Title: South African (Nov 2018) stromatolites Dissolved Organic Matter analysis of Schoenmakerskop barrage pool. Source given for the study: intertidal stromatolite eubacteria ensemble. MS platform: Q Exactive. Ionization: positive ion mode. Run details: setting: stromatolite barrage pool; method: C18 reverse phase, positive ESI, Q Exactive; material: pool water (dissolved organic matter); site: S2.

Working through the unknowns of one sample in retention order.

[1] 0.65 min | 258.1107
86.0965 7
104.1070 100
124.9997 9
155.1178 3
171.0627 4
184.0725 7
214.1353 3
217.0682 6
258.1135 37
Low-mass fragments fit 104.1070 C5H14NO+, 86.0965 C5H12N+. Possible markers: 104.1070 (choline). Ranked ion formulas (unconfirmed): C8H21NO6P+ (54% of fragment height). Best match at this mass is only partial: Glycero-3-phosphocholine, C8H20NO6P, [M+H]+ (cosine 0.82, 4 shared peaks).

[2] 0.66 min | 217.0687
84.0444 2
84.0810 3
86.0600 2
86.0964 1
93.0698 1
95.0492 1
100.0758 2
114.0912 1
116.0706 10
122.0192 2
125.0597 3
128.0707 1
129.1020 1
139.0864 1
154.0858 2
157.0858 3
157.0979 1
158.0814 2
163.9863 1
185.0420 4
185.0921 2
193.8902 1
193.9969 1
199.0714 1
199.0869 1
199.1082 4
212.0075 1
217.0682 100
Reads as inorganic or metal-containing ion. This scan alone may not settle the call. Estimated probability 0.78.

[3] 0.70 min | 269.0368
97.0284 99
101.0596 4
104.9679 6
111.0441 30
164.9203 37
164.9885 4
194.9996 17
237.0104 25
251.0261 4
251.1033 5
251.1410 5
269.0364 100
Mass differences fit CH4O to 237.0104. No formula scored well. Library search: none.

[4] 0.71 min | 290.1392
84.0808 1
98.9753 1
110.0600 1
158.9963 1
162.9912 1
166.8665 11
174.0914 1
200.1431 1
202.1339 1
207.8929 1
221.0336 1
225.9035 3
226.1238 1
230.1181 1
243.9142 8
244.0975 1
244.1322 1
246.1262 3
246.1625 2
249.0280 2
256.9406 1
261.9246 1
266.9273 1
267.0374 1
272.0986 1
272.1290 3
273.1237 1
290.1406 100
Mass differences fit H2O to 272.1290, C2H6O to 244.0975. Low-mass fragments fit 110.0600 C6H8NO+, 84.0808 C5H10N+. No formula scored well. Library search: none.

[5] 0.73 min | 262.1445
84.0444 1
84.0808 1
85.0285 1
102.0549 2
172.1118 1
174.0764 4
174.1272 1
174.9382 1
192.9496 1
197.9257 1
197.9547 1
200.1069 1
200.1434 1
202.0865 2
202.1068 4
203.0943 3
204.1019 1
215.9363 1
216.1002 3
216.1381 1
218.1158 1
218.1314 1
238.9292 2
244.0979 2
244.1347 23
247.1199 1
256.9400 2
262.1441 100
Mass differences fit H2O to 244.1347. Low-mass fragments fit 102.0549 C4H8NO2+. No formula scored well. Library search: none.

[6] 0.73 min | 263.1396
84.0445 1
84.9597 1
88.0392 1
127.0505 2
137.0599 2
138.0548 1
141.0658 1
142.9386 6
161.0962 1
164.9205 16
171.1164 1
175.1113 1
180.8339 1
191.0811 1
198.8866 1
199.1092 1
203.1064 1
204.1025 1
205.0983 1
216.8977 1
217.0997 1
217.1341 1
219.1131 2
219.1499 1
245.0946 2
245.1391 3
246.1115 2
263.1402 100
Low-mass fragments fit 141.0658 C6H9N2O2+, 138.0548 C7H8NO2+, 137.0599 C8H9O2+, 127.0505 C5H7N2O2+, 88.0392 C3H6NO2+, 84.0445 C4H6NO+. No formula scored well. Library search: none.

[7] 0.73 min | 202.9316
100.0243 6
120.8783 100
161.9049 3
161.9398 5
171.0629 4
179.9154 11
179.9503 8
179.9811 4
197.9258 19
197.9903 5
Reads as inorganic or metal-containing ion. Estimated probability 0.80.

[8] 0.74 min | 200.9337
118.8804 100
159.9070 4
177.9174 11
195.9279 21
Reads as inorganic or metal-containing ion. Estimated probability 0.80.

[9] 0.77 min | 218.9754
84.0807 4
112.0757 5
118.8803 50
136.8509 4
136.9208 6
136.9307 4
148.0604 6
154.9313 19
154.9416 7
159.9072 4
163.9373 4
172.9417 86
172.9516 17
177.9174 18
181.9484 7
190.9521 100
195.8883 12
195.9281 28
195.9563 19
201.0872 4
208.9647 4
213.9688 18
Reads as inorganic or metal-containing ion. Estimated probability 0.80.

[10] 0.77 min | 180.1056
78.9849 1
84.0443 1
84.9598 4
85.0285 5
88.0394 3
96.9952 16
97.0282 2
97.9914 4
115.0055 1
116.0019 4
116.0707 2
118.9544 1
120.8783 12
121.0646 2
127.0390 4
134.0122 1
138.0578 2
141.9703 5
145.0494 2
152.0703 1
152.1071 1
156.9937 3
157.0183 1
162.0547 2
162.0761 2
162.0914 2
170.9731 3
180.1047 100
Mass differences fit C3H6 to 138.0578. No formula scored well. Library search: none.

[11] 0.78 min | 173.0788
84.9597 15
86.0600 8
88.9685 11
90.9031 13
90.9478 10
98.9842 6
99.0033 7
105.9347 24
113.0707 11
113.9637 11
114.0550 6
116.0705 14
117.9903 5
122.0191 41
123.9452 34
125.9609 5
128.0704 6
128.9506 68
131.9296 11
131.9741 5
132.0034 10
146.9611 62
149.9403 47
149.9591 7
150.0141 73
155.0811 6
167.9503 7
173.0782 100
Best ion formula, uncertain: C6H14NaO4+. This spectrum alone may not be enough to confirm it. Some main peaks are unassigned, so the spectrum may be mixed.

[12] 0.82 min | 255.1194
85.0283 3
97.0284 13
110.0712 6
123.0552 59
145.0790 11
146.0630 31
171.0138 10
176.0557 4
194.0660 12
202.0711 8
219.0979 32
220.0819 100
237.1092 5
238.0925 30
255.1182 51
Mass differences fit NH3 to 238.0925, H2O + NH3 to 220.0819, 2 H2O to 219.0979. Ranked ion formulas (unconfirmed): C9H23N2O2S2+ (74% of fragment height). If right, neutral C9H22N2O2S2, [M+H]+. Under C9H23N2O2S2+: peaks explained: 238.0925 C9H20NO2S2+, 237.1092 C9H21N2OS2+, 220.0819 C9H18NOS2+, 219.0979 C9H19N2S2+, 202.0711 C9H16NS2+, 194.0660 C7H16NOS2+, 176.0557 C7H14NS2+, 146.0630 C6H12NOS+, 145.0790 C6H13N2S+, 97.0284 C5H5O2+. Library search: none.

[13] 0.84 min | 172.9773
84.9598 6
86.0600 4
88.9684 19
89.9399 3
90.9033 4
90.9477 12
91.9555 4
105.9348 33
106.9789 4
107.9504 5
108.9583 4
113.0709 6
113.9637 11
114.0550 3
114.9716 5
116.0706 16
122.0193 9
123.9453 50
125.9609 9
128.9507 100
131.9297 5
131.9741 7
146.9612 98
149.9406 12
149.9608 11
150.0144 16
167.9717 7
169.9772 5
Reads as inorganic or metal-containing ion. Estimated probability 0.80.

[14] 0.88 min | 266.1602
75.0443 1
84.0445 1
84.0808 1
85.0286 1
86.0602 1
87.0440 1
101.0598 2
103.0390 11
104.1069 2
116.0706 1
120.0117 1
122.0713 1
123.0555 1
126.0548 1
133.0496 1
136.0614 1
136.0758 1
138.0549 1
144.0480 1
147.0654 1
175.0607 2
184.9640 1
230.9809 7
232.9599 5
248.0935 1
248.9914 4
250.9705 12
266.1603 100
Mass differences fit C6H10O5 to 104.1069. Low-mass fragments fit 147.0654 C6H11O4+, 136.0614 C5H6N5+, 123.0555 C6H7N2O+, 122.0713 C6H8N3+, 104.1069 C5H14NO+, 103.0390 C4H7O3+, 101.0598 C5H9O2+, 86.0602 C4H8NO+, 75.0443 C3H7O2+. Possible markers: 104.1069 (choline). No formula scored well. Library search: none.

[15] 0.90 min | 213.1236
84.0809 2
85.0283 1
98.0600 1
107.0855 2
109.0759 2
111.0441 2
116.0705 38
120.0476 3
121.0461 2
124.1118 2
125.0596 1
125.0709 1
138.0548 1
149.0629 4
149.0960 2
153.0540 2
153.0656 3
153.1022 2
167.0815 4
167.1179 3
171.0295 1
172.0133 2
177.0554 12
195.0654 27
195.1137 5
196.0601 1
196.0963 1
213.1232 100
C10H17N2O3+; most likely C10H16N2O3 as [M+H]+. No structure assigned.

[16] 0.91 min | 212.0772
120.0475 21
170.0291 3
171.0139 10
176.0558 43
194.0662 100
Mass differences fit H2O to 194.0662, 2 H2O to 176.0558. Ranked ion formulas (unconfirmed): C7H18NO2S2+ (60% of fragment height). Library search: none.

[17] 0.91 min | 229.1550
84.0807 2 C5H10N+
86.0964 2 C5H12N+
97.0284 3 C5H5O2+
98.0597 2 C5H8NO+
100.0758 6 C5H10NO+
110.0599 2 C6H8NO+
111.0442 2 C6H7O2+
114.0549 4 C5H8NO2+
124.0754 2 C7H10NO+
126.0547 2 C6H8NO2+
126.0910 2 C7H12NO+
128.0706 3 C6H10NO2+
138.0549 2
140.0703 2 C7H10NO2+ (loss of C4H11NO)
142.0862 11 C7H12NO2+ (loss of C4H9NO)
152.0705 2 C8H10NO2+ (loss of C3H11NO)
153.0884 4
155.0817 1 C7H11N2O2+ (loss of C4H10O)
165.1021 6 C9H13N2O+ (loss of C2H8O2)
166.0487 2
166.0864 1 C9H12NO2+ (loss of C2H9NO)
169.0970 2 C8H13N2O2+ (loss of C3H8O)
170.0813 3 C8H12NO3+ (loss of C3H9N)
183.1126 10 C9H15N2O2+ (loss of C2H6O)
197.0916 2
211.1075 8
212.0913 2
229.1544 100 precursor
C11H21N2O3+; most likely C11H20N2O3 as [M+H]+. No structure assigned. This scan alone may not settle the call. Estimated probability 0.82.

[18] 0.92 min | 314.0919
85.0285 4 C4H5O2+
97.0284 51 C5H5O2+
115.0389 9 C5H7O3+
133.0494 16 C5H9O4+
136.0617 100 C5H6N5+ protonated adenine
143.0160 5 C6H7O2S+
164.0565 5 C6H6N5O+
296.0811 5 C11H14N5O3S+ (loss of H2O)
314.0928 11 precursor
[M+H]+ of C11H15N5O4S, probably 5'-Deoxy-5'-(methylsulfinyl)adenosine, C[S+]([O-])CC1OC(n2cnc3c(N)ncnc32)C(O)C1O. Likely class: 5'-deoxyribonucleosides. Estimated probability 0.70.
Candidates for C11H15N5O4S [M+H]+, with the chance of each: 5'-Deoxy-5'-(methylsulfinyl)adenosine, C[S+]([O-])CC1OC(n2cnc3c(N)ncnc32)C(O)C1O: 70%; something else: 30%

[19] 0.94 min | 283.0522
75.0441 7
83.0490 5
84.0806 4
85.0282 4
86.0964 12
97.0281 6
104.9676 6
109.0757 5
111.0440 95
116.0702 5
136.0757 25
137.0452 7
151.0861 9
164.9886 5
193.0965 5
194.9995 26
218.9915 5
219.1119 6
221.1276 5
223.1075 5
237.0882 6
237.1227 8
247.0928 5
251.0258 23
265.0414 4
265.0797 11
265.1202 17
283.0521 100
Mass differences fit CH4O to 251.0258. Low-mass fragments fit 116.0702 C5H10NO2+, 97.0281 C5H5O2+, 83.0490 C5H7O+, 75.0441 C3H7O2+. No formula scored well. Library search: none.
